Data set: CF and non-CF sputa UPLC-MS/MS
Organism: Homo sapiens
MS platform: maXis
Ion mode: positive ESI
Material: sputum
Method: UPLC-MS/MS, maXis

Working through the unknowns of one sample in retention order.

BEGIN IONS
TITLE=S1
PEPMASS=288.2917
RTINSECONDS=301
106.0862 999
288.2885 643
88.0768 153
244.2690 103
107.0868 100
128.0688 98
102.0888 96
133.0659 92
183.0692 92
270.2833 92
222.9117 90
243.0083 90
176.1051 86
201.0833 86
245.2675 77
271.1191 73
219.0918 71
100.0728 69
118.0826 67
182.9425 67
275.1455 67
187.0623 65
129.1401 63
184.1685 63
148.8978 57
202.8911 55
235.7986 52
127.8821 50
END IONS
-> Tentative composition C17H38NO2+.
Peak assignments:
106.0862 C4H12NO2+
288.2885 precursor
Ranked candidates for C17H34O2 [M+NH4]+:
30% Methyl hexadecanoate, CCCCCCCCCCCCCCCC(=O)OC
5% FA 17:0, CCCCCCCCCCCCCCCCC(=O)O
65% other

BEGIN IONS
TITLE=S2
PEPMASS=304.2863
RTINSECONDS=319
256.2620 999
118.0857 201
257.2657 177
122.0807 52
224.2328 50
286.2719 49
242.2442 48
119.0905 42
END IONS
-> Composition C17H38NO3+; not identified further.

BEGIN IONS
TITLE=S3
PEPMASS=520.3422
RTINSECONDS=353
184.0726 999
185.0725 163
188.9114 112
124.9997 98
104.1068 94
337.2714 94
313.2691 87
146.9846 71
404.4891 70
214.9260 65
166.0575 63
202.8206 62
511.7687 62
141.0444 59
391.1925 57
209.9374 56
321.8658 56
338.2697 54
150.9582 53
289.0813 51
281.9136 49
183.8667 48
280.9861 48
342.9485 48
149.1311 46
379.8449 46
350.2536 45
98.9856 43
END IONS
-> A weak lead: LPC 18:2, C26H50NO7P, [M+H]+.
Peak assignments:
104.1068 C5H14NO+
124.9997 C2H6O4P+
146.9846 C4H4O4P+
184.0726 C5H15NO4P+
338.2697 C20H36NO3+

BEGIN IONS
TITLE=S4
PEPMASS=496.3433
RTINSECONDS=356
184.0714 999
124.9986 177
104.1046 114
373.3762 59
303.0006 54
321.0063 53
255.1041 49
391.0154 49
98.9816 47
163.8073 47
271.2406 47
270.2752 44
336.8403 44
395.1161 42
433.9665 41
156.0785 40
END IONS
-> Composition C24H51NO7P+; not identified further.

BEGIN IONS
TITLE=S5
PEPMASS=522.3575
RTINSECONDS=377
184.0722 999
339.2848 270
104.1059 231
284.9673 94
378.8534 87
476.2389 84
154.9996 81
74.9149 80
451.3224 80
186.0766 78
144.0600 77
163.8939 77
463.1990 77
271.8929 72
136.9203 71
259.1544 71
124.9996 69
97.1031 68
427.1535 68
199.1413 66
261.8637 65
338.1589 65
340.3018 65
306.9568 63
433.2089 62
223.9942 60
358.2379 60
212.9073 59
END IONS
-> Tentative composition C26H53NO7P+. Class: Glycerophospholipids.
Peak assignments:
124.9996 C2H6O4P+
184.0722 C9H12O4+•

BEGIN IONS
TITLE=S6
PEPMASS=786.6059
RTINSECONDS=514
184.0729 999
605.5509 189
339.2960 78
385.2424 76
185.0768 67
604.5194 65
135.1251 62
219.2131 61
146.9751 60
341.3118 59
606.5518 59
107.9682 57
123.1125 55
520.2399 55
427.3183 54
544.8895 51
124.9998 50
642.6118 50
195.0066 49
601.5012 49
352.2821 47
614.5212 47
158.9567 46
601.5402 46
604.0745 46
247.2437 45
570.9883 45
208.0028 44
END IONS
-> Tentative composition C44H85NO8P+. Class: Glycerophospholipids.
Peak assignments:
124.9998 C2H6O4P+
184.0729 C5H15NO4P+
427.3183 C21H48O6P+
605.5509 C39H73O4+

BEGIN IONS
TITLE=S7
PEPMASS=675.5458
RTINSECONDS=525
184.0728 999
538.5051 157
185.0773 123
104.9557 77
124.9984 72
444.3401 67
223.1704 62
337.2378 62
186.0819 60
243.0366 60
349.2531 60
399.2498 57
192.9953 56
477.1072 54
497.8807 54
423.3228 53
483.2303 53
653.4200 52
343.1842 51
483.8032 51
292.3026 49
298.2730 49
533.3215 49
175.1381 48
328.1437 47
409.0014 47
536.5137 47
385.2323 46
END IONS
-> Likely the lipid SM 32:1;O2 (C37H75N2O6P, [M+H]+).
Peak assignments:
124.9984 C4HN2O3+
184.0728 C5H15NO4P+
349.2531 C25H33O+
423.3228 C22H48O5P+

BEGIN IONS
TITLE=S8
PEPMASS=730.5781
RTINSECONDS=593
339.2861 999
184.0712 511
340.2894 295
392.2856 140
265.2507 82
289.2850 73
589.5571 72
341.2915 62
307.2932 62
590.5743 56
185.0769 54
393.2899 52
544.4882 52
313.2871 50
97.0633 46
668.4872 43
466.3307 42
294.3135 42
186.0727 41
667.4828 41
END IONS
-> Composition C41H81NO7P+; not identified further.

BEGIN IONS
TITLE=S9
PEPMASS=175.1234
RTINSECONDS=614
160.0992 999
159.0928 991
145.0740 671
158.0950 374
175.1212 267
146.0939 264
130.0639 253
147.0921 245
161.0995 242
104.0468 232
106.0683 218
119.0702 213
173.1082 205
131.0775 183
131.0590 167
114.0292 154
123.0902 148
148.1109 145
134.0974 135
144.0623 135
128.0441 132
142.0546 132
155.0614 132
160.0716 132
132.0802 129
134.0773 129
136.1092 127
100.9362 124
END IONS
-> Tentative composition C11H15N2+.

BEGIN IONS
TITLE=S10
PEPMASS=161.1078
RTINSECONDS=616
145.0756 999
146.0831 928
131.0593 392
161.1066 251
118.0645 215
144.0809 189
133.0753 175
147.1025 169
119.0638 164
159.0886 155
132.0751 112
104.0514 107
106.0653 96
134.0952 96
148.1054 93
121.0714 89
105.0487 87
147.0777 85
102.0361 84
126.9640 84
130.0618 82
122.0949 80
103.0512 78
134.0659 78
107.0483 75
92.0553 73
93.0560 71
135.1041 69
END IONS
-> Likely formula C10H12N2 ([M+H]+, ion C10H13N2+).
Peak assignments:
106.0653 C7H8N+
118.0645 C8H8N+
133.0753 C8H9N2+
144.0809 C10H10N+
145.0756 C9H9N2+
146.0831 C9H10N2+•
161.1066 precursor

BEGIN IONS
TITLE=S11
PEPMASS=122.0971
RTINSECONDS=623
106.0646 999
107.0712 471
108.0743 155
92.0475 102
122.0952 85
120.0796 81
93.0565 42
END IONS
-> Tentatively N,N-Dimethylaniline, CN(C)c1ccccc1 (C8H11N, [M+H]+). Class: Pyridines and derivatives.
Peak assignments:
106.0646 C7H8N+
122.0952 precursor
Ranked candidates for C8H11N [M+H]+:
58% N,N-Dimethylaniline, CN(C)c1ccccc1
5% 2,4,6-Trimethylpyridine, Cc1cc(C)nc(C)c1
37% other

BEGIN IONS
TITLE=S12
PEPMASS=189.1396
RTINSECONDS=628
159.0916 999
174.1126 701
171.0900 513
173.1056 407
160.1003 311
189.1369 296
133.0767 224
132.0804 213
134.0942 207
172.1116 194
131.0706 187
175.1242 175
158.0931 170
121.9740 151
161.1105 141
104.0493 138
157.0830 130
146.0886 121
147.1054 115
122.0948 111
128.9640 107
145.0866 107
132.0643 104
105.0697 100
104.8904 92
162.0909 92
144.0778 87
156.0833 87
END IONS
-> Tentative composition C12H17N2+. Much of the strong signal is not assigned to this ion.

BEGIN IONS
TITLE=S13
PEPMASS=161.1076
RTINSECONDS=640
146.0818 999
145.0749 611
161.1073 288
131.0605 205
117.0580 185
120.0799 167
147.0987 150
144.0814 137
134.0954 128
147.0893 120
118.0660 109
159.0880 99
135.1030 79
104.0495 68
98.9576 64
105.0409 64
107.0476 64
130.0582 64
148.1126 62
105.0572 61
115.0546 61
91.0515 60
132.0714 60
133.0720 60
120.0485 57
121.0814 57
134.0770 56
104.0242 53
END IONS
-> Tentative composition C10H13N2+.

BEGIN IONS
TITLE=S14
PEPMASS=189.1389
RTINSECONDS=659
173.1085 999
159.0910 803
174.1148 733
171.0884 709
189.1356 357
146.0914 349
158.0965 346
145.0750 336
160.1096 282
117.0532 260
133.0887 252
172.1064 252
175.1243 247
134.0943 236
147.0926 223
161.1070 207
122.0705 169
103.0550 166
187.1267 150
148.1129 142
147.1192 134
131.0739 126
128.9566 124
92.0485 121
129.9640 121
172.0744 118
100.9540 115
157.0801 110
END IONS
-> Tentative composition C12H17N2+.

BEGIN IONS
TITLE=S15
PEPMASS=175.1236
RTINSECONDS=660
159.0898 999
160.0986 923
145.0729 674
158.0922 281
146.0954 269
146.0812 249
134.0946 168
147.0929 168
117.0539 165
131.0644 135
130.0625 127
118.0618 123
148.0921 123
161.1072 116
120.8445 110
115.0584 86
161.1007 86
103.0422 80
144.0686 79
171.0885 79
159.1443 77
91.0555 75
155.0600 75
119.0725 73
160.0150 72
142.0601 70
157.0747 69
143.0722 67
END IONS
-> Likely formula C11H14N2 ([M+H]+, ion C11H15N2+). Much of the strong signal is not assigned to this ion.

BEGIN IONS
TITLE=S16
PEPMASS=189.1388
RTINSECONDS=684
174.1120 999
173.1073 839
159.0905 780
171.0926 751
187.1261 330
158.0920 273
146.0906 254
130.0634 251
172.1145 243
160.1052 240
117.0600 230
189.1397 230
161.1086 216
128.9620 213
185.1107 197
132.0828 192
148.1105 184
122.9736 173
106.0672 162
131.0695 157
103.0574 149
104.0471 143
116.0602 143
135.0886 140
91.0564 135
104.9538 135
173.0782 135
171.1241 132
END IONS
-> Tentative composition C12H17N2+. The call may need more than this one scan. Much of the strong signal is not assigned to this ion.

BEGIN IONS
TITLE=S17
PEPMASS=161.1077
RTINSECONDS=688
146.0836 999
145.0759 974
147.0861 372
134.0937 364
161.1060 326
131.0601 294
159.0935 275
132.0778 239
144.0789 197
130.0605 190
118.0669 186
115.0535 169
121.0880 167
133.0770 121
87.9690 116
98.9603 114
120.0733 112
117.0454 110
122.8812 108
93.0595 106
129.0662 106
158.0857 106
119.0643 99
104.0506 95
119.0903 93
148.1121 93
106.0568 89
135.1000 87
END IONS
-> Tentative composition C10H13N2+.
Peak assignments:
115.0535 C9H7+
117.0454 C7H5N2+
121.0880 C8H11N+•
131.0601 C8H7N2+
133.0770 C8H9N2+
145.0759 C9H9N2+
146.0836 C9H10N2+•
161.1060 precursor

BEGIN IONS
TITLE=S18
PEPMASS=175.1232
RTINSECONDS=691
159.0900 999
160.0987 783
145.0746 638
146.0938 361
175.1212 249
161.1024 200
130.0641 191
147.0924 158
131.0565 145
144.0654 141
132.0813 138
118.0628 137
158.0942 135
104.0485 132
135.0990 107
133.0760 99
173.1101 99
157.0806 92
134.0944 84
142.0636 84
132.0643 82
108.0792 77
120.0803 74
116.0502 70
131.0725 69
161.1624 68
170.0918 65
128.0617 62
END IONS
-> Likely formula C11H14N2 ([M+H]+, ion C11H15N2+).

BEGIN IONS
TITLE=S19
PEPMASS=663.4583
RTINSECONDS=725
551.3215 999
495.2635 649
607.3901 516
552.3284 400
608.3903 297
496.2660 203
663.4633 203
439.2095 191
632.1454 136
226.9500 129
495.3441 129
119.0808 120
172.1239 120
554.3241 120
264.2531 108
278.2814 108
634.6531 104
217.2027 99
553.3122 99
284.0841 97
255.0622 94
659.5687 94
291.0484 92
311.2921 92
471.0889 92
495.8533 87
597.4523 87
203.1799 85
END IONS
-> Composition C42H64O4P+; not identified further. Much of the strong signal is not assigned to this ion.
